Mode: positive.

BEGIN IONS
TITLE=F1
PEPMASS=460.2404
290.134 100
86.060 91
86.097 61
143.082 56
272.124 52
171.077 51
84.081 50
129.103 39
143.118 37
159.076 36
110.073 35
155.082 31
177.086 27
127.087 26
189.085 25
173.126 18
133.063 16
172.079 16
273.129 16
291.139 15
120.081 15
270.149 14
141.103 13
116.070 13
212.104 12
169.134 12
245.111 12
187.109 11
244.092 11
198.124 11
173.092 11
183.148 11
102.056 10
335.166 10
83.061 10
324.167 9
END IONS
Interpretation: Low-mass fragments fit 171.077 C7H11N2O3+, 159.076 C6H11N2O3+, 141.103 C7H13N2O+, 129.103 C6H13N2O+, 120.081 C8H10N+, 102.056 C4H8NO2+, 86.097 C5H12N+, 86.060 C4H8NO+, 84.081 C5H10N+, 83.061 C4H7N2+. Often a marker: 120.081 (phenylalanine immonium), 86.097 (leucine or isoleucine immonium), 84.081 (lysine or pipecolate immonium); isomers are possible. No confident formula. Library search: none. Retention 139 s.

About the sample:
Source: Fusobacterium nucleatum
MS platform: maXis
Sample: material: bacterial culture; medium: fecal culture medium with bile salts; method: polar C18 reverse phase, positive ESI, maXis Q-ToF; time: 72 h anaerobic incubation; strain: Fusobacterium nucleatum CTI_06; extract: methanol
Title: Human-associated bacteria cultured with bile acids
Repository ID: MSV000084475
